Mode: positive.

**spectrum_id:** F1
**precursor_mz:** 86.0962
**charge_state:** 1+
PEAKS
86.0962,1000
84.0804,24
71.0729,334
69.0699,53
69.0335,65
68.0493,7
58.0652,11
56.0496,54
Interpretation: Composition C5H12N+; not identified further. This scan alone may not settle the call. tR 0.2 min.
Fragment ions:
- m/z 86.0962 C5H12N+ precursor
- m/z 69.0699 C5H9+ (NH3 lost)
- m/z 56.0496 C3H6N+ (C2H6 lost)

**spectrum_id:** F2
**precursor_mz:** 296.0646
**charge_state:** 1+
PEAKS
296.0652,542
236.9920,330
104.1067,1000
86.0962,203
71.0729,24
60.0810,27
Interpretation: Likely Glycero-3-phosphocholine, C[N+](C)(C)CCOP(=O)([O-])OCC(O)CO (C8H20NO6P, [M+K]+). tR 0.3 min.
Chance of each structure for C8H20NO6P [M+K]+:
- Glycero-3-phosphocholine, C[N+](C)(C)CCOP(=O)([O-])OCC(O)CO (87%)
- not listed (13%)
Fragment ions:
- m/z 296.0652 C8H20KNO6P+ precursor
- m/z 236.9920 C5H11KO6P+ (piece *CCOP(=O)([O-])OCC(O)CO)
- m/z 104.1067 C5H14NO+ choline
- m/z 86.0962 C5H12N+

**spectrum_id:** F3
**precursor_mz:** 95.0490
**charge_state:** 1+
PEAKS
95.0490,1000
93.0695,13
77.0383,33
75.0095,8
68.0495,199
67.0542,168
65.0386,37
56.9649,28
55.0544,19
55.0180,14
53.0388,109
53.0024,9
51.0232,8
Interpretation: Composition C6H7O+; not identified further. tR 0.4 min.
Fragment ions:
- m/z 95.0490 C6H7O+ precursor
- m/z 77.0383 C6H5+ (H2O lost)
- m/z 67.0542 C5H7+ (CO lost)
- m/z 65.0386 C5H5+ (CH2O lost)
- m/z 55.0180 C3H3O+ (C3H4 lost)
- m/z 53.0388 C4H5+ (C2H2O lost)
- m/z 53.0024 C3HO+ (C3H6 lost)

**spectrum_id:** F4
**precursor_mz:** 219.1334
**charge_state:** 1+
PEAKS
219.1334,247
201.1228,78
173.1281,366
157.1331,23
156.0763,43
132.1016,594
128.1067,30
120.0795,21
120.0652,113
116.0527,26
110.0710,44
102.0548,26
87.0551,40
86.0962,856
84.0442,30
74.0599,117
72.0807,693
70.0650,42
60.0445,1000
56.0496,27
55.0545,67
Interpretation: Ion C9H19N2O4+, likely [M+H]+ of C9H18N2O4; structure open. tR 0.5 min.
Chance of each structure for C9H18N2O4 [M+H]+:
- Serylleucine, CC(C)CC(NC(=O)C(N)CO)C(=O)O (30%)
- Ser-Ile, CCC(C)C(NC(=O)C(N)CO)C(=O)O (13%)
- not listed (57%)
Fragment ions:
- m/z 219.1334 C9H19N2O4+ precursor
- m/z 201.1228 C9H17N2O3+ (H2O lost)
- m/z 173.1281 C8H17N2O2+ (CH2O2 lost)
- m/z 132.1016 C6H14NO2+ (C3H5NO2 lost)
- m/z 120.0652 C4H10NO3+ (C5H9NO lost)
- m/z 87.0551 C3H7N2O+
- m/z 86.0962 C5H12N+
- m/z 74.0599 C3H8NO+
- m/z 72.0807 C4H10N+
- m/z 70.0650 C4H8N+
- m/z 60.0445 C2H6NO+
- m/z 55.0545 C4H7+

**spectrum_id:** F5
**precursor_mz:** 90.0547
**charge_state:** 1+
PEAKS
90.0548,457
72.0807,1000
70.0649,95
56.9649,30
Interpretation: Composition C3H8NO2+; not identified further. This scan alone may not settle the call. tR 0.5 min.

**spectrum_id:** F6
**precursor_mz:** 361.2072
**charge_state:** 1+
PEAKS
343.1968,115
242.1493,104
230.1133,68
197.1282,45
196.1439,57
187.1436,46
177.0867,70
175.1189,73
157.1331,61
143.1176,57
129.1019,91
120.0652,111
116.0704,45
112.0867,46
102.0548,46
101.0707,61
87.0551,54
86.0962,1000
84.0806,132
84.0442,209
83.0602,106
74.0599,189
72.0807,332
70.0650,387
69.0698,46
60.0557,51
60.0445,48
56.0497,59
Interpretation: Tentatively Ile-Gln-Thr, CCC(C)C(N)C(=O)NC(CCC(N)=O)C(=O)NC(C(=O)O)C(C)O or a related isomer (C15H28N4O6, [M+H]+). tR 0.7 min.
Chance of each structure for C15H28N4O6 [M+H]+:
- Ile-Gln-Thr, CCC(C)C(N)C(=O)NC(CCC(N)=O)C(=O)NC(C(=O)O)C(C)O (25%)
- Leu-Gln-Thr, CC(C)CC(N)C(=O)NC(CCC(N)=O)C(=O)NC(C(=O)O)C(C)O (7%)
- not listed (68%)
Fragment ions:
- m/z 343.1968 C15H27N4O5+ (H2O lost)
- m/z 242.1493 C11H20N3O3+
- m/z 230.1133 C9H16N3O4+
- m/z 197.1282 C10H17N2O2+
- m/z 196.1439 C10H18N3O+
- m/z 187.1436 C9H19N2O2+
- m/z 177.0867 C6H13N2O4+
- m/z 175.1189 C6H15N4O2+
- m/z 157.1331 C8H17N2O+
- m/z 143.1176 C7H15N2O+
- m/z 129.1019 C6H13N2O+
- m/z 120.0652 C4H10NO3+
- m/z 116.0704 C5H10NO2+
- m/z 112.0867 C5H10N3+
- m/z 102.0548 C4H8NO2+
- m/z 101.0707 C4H9N2O+
- m/z 87.0551 C3H7N2O+
- m/z 86.0962 C5H12N+
- m/z 84.0806 C5H10N+
- m/z 84.0442 C4H6NO+
- m/z 83.0602 C4H7N2+
- m/z 74.0599 C3H8NO+
- m/z 72.0807 C4H10N+
- m/z 70.0650 C4H8N+
- m/z 69.0698 C5H9+
- m/z 60.0445 C2H6NO+
- m/z 56.0497 C3H6N+

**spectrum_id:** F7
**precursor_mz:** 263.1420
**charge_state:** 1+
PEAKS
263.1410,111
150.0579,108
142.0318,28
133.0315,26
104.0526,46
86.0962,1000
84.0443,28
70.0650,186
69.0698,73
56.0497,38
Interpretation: Ion C11H23N2O3S+, likely [M+H]+ of C11H22N2O3S; structure open. tR 0.7 min.
Chance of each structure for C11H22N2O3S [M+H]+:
- Leu-met, CSCCC(NC(=O)C(N)CC(C)C)C(=O)O (17%)
- H-Ile-Met-OH, CCC(C)C(N)C(=O)NC(CCSC)C(=O)O (7%)
- not listed (76%)
Fragment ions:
- m/z 263.1410 C11H23N2O3S+ precursor
- m/z 150.0579 C5H12NO2S+
- m/z 104.0526 C4H10NS+
- m/z 86.0962 C5H12N+
- m/z 70.0650 C4H8N+
- m/z 69.0698 C5H9+

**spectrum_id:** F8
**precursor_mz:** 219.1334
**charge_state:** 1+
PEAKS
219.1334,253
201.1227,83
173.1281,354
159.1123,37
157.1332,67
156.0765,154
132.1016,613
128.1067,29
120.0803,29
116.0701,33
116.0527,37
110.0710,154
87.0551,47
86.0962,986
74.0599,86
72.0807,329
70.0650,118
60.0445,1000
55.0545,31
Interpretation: Ion C9H19N2O4+, likely [M+H]+ of C9H18N2O4; structure open. Likely class: Carboxylic acids and derivatives. tR 0.7 min.
Chance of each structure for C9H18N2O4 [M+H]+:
- Serylleucine, CC(C)CC(NC(=O)C(N)CO)C(=O)O (30%)
- Ser-Ile, CCC(C)C(NC(=O)C(N)CO)C(=O)O (13%)
- not listed (57%)
Fragment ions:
- m/z 219.1334 C9H19N2O4+ precursor
- m/z 201.1227 C9H17N2O3+ (H2O lost)
- m/z 173.1281 C8H17N2O2+ (CH2O2 lost)
- m/z 157.1332 C8H17N2O+ (CH2O3 lost)
- m/z 132.1016 C6H14NO2+ (C3H5NO2 lost)
- m/z 87.0551 C3H7N2O+
- m/z 86.0962 C5H12N+
- m/z 74.0599 C3H8NO+
- m/z 72.0807 C4H10N+
- m/z 70.0650 C4H8N+
- m/z 60.0445 C2H6NO+

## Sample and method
Organism: Mus musculus
Mass spectrometer: Q Exactive
This injection: time: 89 days; stomach position: left; health: uninfected; method: C8 reverse phase, positive ESI, Q Exactive Plus, ddMS2; material: stomach tissue
Project: Mice GIMap Stomach Positive
